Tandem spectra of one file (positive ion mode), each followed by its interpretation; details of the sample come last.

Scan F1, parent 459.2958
297.2435:100[C18H33O3+] 279.2328:89[C18H31O2+] 85.0292:73[C4H5O2+] 81.0707:43[C6H9+] 95.0862:32[C7H11+] 298.2466:28 121.1017:26[C9H13+] 69.0344:25[C4H5O+] 93.0705:24[C7H9+] 67.0550:21[C5H7+] 280.2368:21 396.2749:20 97.0291:19[C5H5O2+] 109.1018:17[C8H13+] 69.0707:17[C5H9+] 261.2213:16 414.2869:15 79.0551:13[C6H7+] 459.3006:8[C24H43O8+ (precursor)] 378.2663:8 123.1173:8[C9H15+] 321.2433:8[C20H33O3+]
Assignment: Best ion formula, uncertain: C24H43O8+. (p = 0.90). tR 17.8 min.

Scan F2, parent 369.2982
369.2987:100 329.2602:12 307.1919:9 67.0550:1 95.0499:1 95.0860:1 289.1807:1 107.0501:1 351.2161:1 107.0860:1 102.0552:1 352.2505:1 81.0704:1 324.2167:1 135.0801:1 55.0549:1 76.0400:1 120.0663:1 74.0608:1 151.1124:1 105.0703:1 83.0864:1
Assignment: Fragments with one fitting formula: 151.1124 C10H15O+, 120.0663 C4H10NO3+, 107.0860 C8H11+, 107.0501 C7H7O+, 105.0703 C8H9+, 102.0552 C4H8NO2+, 95.0860 C7H11+, 95.0499 C6H7O+, 81.0704 C6H9+, 76.0400 C2H6NO2+, 74.0608 C3H8NO+, 67.0550 C5H7+, 55.0549 C4H7+. No confident formula. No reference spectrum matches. tR 17.9 min.

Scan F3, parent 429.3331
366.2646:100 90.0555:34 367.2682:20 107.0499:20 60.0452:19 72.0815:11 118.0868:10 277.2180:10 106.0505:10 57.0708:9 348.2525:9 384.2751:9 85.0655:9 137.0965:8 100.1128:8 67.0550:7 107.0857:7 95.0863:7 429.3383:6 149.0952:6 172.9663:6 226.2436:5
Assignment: Likely formula C23H41NO5 ([M+NH4]+, ion C23H45N2O5+). tR 18.1 min.

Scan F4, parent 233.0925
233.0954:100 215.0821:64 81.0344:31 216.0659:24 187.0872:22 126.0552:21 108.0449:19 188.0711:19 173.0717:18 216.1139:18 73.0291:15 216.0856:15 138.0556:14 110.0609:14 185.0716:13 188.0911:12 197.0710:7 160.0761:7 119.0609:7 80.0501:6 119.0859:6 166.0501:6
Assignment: Mass differences fit NH3 to 216.0659, H2O to 215.0821, CH3NO to 188.0711, CH2O2 to 187.0872. Fragments with one fitting formula: 160.0761 C10H10NO+, 138.0556 C7H8NO2+, 126.0552 C6H8NO2+, 119.0859 C9H11+, 119.0609 C7H7N2+, 110.0609 C6H8NO+, 108.0449 C6H6NO+, 80.0501 C5H6N+, 73.0291 C3H5O2+. No confident formula. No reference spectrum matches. tR 18.1 min.

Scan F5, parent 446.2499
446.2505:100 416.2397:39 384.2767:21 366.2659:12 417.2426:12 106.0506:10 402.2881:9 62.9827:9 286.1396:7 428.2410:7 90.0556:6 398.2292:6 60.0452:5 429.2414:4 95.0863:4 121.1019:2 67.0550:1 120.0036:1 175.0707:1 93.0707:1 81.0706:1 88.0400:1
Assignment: Mass differences fit H2O to 428.2410, CH2O to 416.2397. Fragments with one fitting formula: 106.0506 C3H8NO3+, 95.0863 C7H11+, 90.0556 C3H8NO2+. No confident formula. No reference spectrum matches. tR 17.9 min.

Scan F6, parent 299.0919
299.0917:100[C17H15O5+ (precursor)] 253.0867:85[C16H13O3+ (CH2O2 lost)] 281.0814:81[C17H13O4+ (H2O lost)] 223.0758:32[C15H11O2+ (C2H4O3 lost)] 283.1752:26 267.0657:21[C16H11O4+ (CH4O lost)] 130.9390:19 89.0603:19 254.0901:17 249.0548:16 282.0852:15 281.1163:15 195.0805:15[C14H11O+] 221.0597:13 187.0017:12 263.0708:11[C17H11O3+ (2 H2O lost)] 235.0763:11[C16H11O2+ (CH2O2 + H2O lost)] 224.0791:11 205.0654:10[C15H9O+ (C2H6O4 lost)] 133.0866:7 165.0705:6[C13H9+] 193.0656:6[C14H9O+]
Assignment: Likely formula C17H14O5 ([M+H]+, ion C17H15O5+). (p = 0.86). tR 18.2 min.

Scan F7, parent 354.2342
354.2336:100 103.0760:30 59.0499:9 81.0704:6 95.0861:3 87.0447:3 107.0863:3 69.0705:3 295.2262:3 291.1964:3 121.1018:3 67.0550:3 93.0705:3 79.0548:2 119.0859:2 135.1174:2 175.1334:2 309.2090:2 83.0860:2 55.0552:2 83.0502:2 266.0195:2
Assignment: Fragments with one fitting formula: 135.1174 C10H15+, 121.1018 C9H13+, 119.0859 C9H11+, 107.0863 C8H11+, 103.0760 C5H11O2+, 95.0861 C7H11+, 93.0705 C7H9+, 87.0447 C4H7O2+, 83.0860 C6H11+, 81.0704 C6H9+, 79.0548 C6H7+, 69.0705 C5H9+, 67.0550 C5H7+, 59.0499 C3H7O+. No confident formula. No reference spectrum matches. tR 18.0 min.

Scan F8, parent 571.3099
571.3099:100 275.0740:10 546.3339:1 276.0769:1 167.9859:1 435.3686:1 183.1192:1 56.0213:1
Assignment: Best ion formula, uncertain: C27H48NaO11+. This scan alone may not settle the call. tR 18.1 min.

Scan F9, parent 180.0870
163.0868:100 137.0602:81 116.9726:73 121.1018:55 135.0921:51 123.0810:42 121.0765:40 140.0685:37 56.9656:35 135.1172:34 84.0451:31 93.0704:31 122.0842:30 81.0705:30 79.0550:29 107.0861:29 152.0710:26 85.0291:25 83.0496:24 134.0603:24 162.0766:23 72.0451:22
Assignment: Likely formula C6H13NO5 ([M+H]+, ion C6H14NO5+). Some main peaks are unassigned, so the spectrum may be mixed. tR 17.9 min.

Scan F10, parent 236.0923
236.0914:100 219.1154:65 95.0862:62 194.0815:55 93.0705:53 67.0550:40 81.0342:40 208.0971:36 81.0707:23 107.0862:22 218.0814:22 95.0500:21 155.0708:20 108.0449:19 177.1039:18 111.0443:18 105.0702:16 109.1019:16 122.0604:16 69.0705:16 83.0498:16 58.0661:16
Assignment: Mass differences fit H2O to 218.0814, CO to 208.0971, C2H2O to 194.0815. Fragments with one fitting formula: 155.0708 C8H11O3+, 122.0604 C7H8NO+, 111.0443 C6H7O2+, 109.1019 C8H13+, 108.0449 C6H6NO+, 107.0862 C8H11+, 105.0702 C8H9+, 95.0862 C7H11+, 95.0500 C6H7O+, 93.0705 C7H9+, 83.0498 C5H7O+, 81.0707 C6H9+, 81.0342 C5H5O+, 69.0705 C5H9+, 67.0550 C5H7+. No confident formula. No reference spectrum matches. tR 17.9 min.

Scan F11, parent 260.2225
106.0869:100[C4H12NO2+ from *N(CCO)CCO] 88.0764:62[C4H10NO+] 199.1698:21[C12H23O2+ (C2H7NO lost)] 260.2228:21[C14H30NO3+ (precursor)] 70.0660:15[C4H8N+] 123.0808:8[C8H11O+] 121.0654:7[C8H9O+] 95.0864:7[C7H11+] 107.0905:5 71.0865:5[C5H11+ from *CCCCC] 57.0709:4[C4H9+ from *CCCC] 81.0344:4[C5H5O+] 242.2120:4 89.0797:4 108.0448:4 106.0502:3 200.1730:3 85.1018:3 81.0705:3 93.0705:2 67.0550:1 232.1088:1
Assignment: Likely N,N-bis(2-hydroxyethyl)decanamide, CCCCCCCCCC(=O)N(CCO)CCO (C14H29NO3, [M+H]+). Class: Fatty Acyls. (p = 0.76). tR 17.9 min.
Ranked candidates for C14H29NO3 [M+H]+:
  N,N-bis(2-hydroxyethyl)decanamide, CCCCCCCCCC(=O)N(CCO)CCO: 0.76
  not listed: 0.24

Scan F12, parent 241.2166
81.0342:100[C5H5O+] 69.0708:95[C5H9+] 83.0863:71[C6H11+] 81.0706:67[C6H9+] 95.0863:65[C7H11+] 57.0708:59[C4H9+] 93.0376:57 107.0860:49[C8H11+] 121.1017:49[C9H13+] 205.1955:46[C15H25+ (2 H2O lost)] 135.1172:46 96.0815:43 71.0862:43[C5H11+] 224.0916:42 93.0704:41[C7H9+] 55.0551:41[C4H7+] 85.0654:40[C5H9O+] 67.0549:39[C5H7+] 97.1017:36[C7H13+] 110.0604:35 223.1446:33 111.0811:31[C7H11O+]
Assignment: A weak lead: FA 15:1, C15H28O2, [M+H]+. (p = 0.52). tR 17.8 min.

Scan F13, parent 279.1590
149.0238:100[C8H5O3+] 219.0577:64 81.0707:47[C6H9+] 279.1582:46[C16H23O4+ (precursor)] 67.0551:41[C5H7+] 95.0863:38[C7H11+] 109.1017:16[C8H13+] 57.0707:13[C4H9+] 137.1326:12[C10H17+] 150.0268:11 93.0703:11[C7H9+] 69.0706:11[C5H9+] 220.0607:11 123.1170:10[C9H15+] 79.0549:10[C6H7+] 261.2204:9 107.0861:8[C8H11+] 99.0812:5[C6H11O+] 105.0706:5[C8H9+] 121.1016:5[C9H13+] 71.0862:5[C5H11+] 205.0859:4
Assignment: [M+H]+ of C16H22O4; a weak lead is Dibutyl phthalate, CCCCOC(=O)c1ccccc1C(=O)OCCCC or something close to it. Class: Benzene and substituted derivatives. This scan alone may not settle the call. (p = 0.56). tR 18.0 min.
Ranked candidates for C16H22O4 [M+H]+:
  Dibutyl phthalate, CCCCOC(=O)c1ccccc1C(=O)OCCCC: 0.56
  Diisobutyl phthalate, CC(C)COC(=O)c1ccccc1C(=O)OCC(C)C: 0.05
  not listed: 0.39

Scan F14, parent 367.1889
367.1886:100[C18H32KO5+ (precursor)] 90.0556:27 81.0705:14[C6H9+] 69.0706:8[C5H9+] 95.0862:8[C7H11+] 59.0499:6[C3H7O+] 67.0549:6[C5H7+] 109.1020:6[C8H13+] 106.0504:6 121.1021:5[C9H13+] 93.0707:5[C7H9+] 263.1656:5[C16H23O3+] 105.0705:4[C8H9+] 95.0496:4[C6H7O+] 349.2610:4 344.4026:4 280.2339:3 87.1240:3 261.1554:3 79.0550:3[C6H7+]
Assignment: Best ion formula, uncertain: C18H32KO5+. This ion alone may not settle the call. (p = 0.75). tR 18.0 min.

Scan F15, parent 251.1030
251.1029:100[C12H15N2O4+ (precursor)] 98.9849:56 215.0824:38[C12H11N2O2+ (2 H2O lost)] 233.0926:37[C12H13N2O3+ (H2O lost)] 173.0714:30[C10H9N2O+ (C2H6O3 lost)] 187.0871:26[C11H11N2O+ (CH2O2 + H2O lost)] 95.0863:25[C7H11+] 59.0501:21[C3H7O+] 224.0923:17[C11H14NO4+ (HCN lost)] 67.0549:16[C5H7+] 81.0705:15[C6H9+] 203.0815:15[C11H11N2O2+ (CH4O2 lost)] 233.1545:13 93.0704:12[C7H9+] 81.0341:12[C5H5O+] 234.0766:10[C12H12NO4+ (NH3 lost)] 69.0706:10[C5H9+] 161.0714:10[C9H9N2O+ (C3H6O3 lost)] 107.0866:8[C8H11+] 135.0806:6[C9H11O+] 123.0810:6[C8H11O+] 121.1013:5[C9H13+]
Assignment: Best ion formula, uncertain: C12H15N2O4+. (p = 0.55). tR 17.9 min.
Ranked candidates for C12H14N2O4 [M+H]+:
  2-(furan-2-yl)-5-(2S,3S,4-trihydroxybutyl)pyrazine, OCC(O)C(O)Cc1cnc(-c2ccco2)cn1: 0.10
  2-(furan-2-yl)-6-(2S,3S,4-trihydroxybutyl)pyrazine, OCC(O)C(O)Cc1cncc(-c2ccco2)n1: 0.10
  not listed: 0.80

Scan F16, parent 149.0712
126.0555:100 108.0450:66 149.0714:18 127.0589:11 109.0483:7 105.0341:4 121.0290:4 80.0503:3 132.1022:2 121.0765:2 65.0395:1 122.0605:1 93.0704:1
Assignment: Best ion formula, uncertain: C8H9N2O+. Some main peaks are unassigned, so the spectrum may be mixed. tR 18.1 min.

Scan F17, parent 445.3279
400.2708:100[C21H38NO6+ (C2H7N lost)] 106.0506:65[C3H8NO3+] 382.2603:59[C21H36NO5+ (C2H9NO lost)] 60.0454:46[C2H6NO+] 401.2750:28 383.2646:20 125.0965:16[C8H13O+] 189.1125:16[C9H17O4+] 85.0655:15[C5H9O+] 416.2397:15 194.1179:15[C11H16NO2+] 81.0705:14[C6H9+] 67.0551:14[C5H7+] 258.1345:13[C12H20NO5+] 123.1174:13[C9H15+] 97.1018:12[C7H13+] 57.0707:11[C4H9+] 95.0864:10[C7H11+] 151.1125:6[C10H15O+] 109.1018:6[C8H13+] 277.2167:6 88.0400:6[C3H6NO2+]
Assignment: Likely formula C23H41NO6 ([M+NH4]+, ion C23H45N2O6+). (p = 0.77). tR 18.0 min.

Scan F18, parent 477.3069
279.2327:100[C18H31O2+] 297.2433:61[C18H33O3+] 95.0861:40[C7H11+] 81.0708:30[C6H9+] 67.0549:27[C5H7+] 298.2458:11 93.0704:10[C7H9+] 71.0863:10[C5H11+] 109.1019:9[C8H13+] 121.1018:8[C9H13+] 85.1016:8[C6H13+] 79.0549:7[C6H7+] 187.1323:7 69.0707:7[C5H9+] 123.1174:7[C9H15+] 113.0964:6[C7H13O+] 99.0812:6[C6H11O+] 280.2363:6 151.0753:6[C9H11O2+] 468.8355:5 133.1018:5[C10H13+] 267.2637:5
Assignment: Best ion formula, uncertain: C24H45O9+. Class: Fatty Acyls. (p = 0.82). tR 17.8 min.

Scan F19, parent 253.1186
253.1186:100[C12H17N2O4+ (precursor)] 98.9849:82 85.0291:53[C4H5O2+] 235.1083:29[C12H15N2O3+ (H2O lost)] 81.0341:29[C5H5O+] 133.0762:28[C8H9N2+] 197.1180:25[C11H17O3+ (CN2O lost)] 95.0864:23[C7H11+] 175.0873:22[C10H11N2O+ (C2H6O3 lost)] 109.1019:13[C8H13+] 217.0981:12[C12H13N2O2+ (2 H2O lost)] 91.0550:12[C7H7+] 81.0706:11[C6H9+] 127.0396:11[C6H7O3+] 93.0706:10[C7H9+] 189.1028:10[C11H13N2O+ (CH2O2 + H2O lost)] 163.0608:10 205.0978:9[C11H13N2O2+ (CH4O2 lost)] 69.0705:9[C5H9+] 147.0925:9[C9H11N2+] 67.0550:9[C5H7+] 87.0448:9[C4H7O2+]
Assignment: The ion is C12H17N2O4+. (p = 0.98). tR 17.8 min.

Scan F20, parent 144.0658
144.0660:100[C6H10NO3+ (precursor)] 121.9668:71 98.0608:45[C5H8NO+ (CH2O2 lost)] 126.0555:21[C6H8NO2+ (H2O lost)] 98.0972:17 62.9300:14 96.0452:13[C5H6NO+ (CH4O2 lost)] 70.0660:12[C4H8N+ (C2H2O3 lost)] 84.0452:12[C4H6NO+ (C2H4O2 lost)] 85.0293:9[C4H5O2+ (C2H5NO lost)] 99.0448:7[C5H7O2+ (CH3NO lost)] 80.0502:6[C5H6N+ (CH2O2 + H2O lost)] 81.0342:5[C5H5O+ (CH5NO2 lost)] 99.0639:5 102.0559:4[C4H8NO2+ (C2H2O lost)] 86.0246:4[C3H4NO2+ (C3H6O lost)] 97.0292:4[C5H5O2+ (CH5NO lost)] 103.9563:4 114.0556:4[C5H8NO2+ (CH2O lost)] 109.0291:3[C6H5O2+ (H2O + NH3 lost)] 127.0397:3[C6H7O3+ (NH3 lost)] 84.0815:3
Assignment: The ion is C6H10NO3+. (p = 1.00). tR 18.1 min.

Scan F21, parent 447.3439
384.2752:100 366.2648:68[C21H36NO4+ (C2H11NO2 lost)] 90.0558:60[C3H8NO2+] 106.0504:51[C3H8NO3+] 385.2780:29 417.2430:27 60.0452:15[C2H6NO+] 367.2685:15 402.2851:14 95.0863:13[C7H11+] 81.0706:12[C6H9+] 67.0551:11[C5H7+] 93.0704:10[C7H9+] 119.0859:10[C9H11+] 121.1017:9[C9H13+] 279.2333:9 123.0809:8[C8H11O+] 246.1321:8 403.2857:8 259.0234:8 69.0709:8[C5H9+] 99.0809:7[C6H11O+]
Assignment: Likely formula C23H43NO6 ([M+NH4]+, ion C23H47N2O6+). (p = 0.70). tR 17.9 min.

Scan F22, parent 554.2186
265.0867:100[C17H13O3+] 554.2189:36[C33H32NO7+ (precursor)] 247.0761:18[C17H11O2+] 266.0899:18 389.1393:18[C24H21O5+] 151.0758:13[C9H11O2+] 219.0811:11[C16H11O+] 417.1347:6[C25H21O6+] 253.0864:5[C16H13O3+] 390.1435:5 237.0911:4 391.1560:4[C24H23O5+] 91.0550:4 248.0797:3 121.0655:3 234.0671:3 119.0496:3 250.0634:3 205.0647:3 137.0596:3 233.0594:2 418.1417:2
Assignment: Best ion formula, uncertain: C33H32NO7+. (p = 0.82). tR 18.1 min.

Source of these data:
Species: Cyrtopodium glutiniferum
MS platform: Q Exactive Plus
Preparation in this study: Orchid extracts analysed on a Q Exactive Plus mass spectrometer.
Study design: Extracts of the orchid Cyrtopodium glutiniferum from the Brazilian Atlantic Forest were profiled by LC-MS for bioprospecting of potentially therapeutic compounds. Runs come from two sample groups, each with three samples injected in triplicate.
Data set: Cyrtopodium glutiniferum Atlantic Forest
